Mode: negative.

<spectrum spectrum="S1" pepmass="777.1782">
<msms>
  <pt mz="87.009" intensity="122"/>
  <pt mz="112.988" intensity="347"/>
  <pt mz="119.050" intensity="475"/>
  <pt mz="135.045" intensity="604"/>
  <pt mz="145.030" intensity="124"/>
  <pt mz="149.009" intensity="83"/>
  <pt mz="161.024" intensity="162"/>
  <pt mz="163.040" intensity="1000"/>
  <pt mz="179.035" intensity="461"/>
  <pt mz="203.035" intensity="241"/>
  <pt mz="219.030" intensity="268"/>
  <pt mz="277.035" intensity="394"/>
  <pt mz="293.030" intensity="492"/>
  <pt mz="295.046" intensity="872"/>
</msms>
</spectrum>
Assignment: Small ions: 87.009 C3H3O3-. CE 27.5.

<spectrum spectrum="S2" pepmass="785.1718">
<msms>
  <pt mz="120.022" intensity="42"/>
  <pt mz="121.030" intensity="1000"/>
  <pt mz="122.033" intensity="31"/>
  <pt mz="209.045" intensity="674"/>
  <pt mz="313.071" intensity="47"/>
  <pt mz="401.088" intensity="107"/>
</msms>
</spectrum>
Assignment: Fragments: 209.045 C10H9O5-, 121.030 C7H5O2-. Tentatively O=C(O)c1ccc(C(=O)OCCOC(=O)c2ccc(C(=O)OCCOC(=O)c3ccc(C(=O)OCCOC(=O)c4ccc(C(=O)OCCO)cc4)cc3)cc2)cc1 (C40H34O17, [M-H]-). CE 27.5.
Chance of each structure for C40H34O17 [M-H]-: 67% O=C(O)c1ccc(C(=O)OCCOC(=O)c2ccc(C(=O)OCCOC(=O)c3ccc(C(=O)OCCOC(=O)c4ccc(C(=O)OCCO)cc4)cc3)cc2)cc1; 33% not listed

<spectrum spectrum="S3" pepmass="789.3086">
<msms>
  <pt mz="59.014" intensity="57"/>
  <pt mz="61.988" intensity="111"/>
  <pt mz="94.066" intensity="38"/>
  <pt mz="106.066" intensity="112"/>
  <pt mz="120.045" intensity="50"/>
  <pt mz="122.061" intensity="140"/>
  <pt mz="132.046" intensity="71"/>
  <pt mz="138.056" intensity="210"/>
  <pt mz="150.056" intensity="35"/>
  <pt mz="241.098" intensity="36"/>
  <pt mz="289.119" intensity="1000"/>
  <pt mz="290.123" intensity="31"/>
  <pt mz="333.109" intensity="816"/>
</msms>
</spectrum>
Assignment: Small ions: 138.056 C7H8NO2-, 122.061 C7H8NO-, 106.066 C7H8N-, 59.014 C2H3O2-. CE 27.5.

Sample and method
Organism listed for the study: Sagittaria trifolia
MS platform: Q Exactive
Dataset: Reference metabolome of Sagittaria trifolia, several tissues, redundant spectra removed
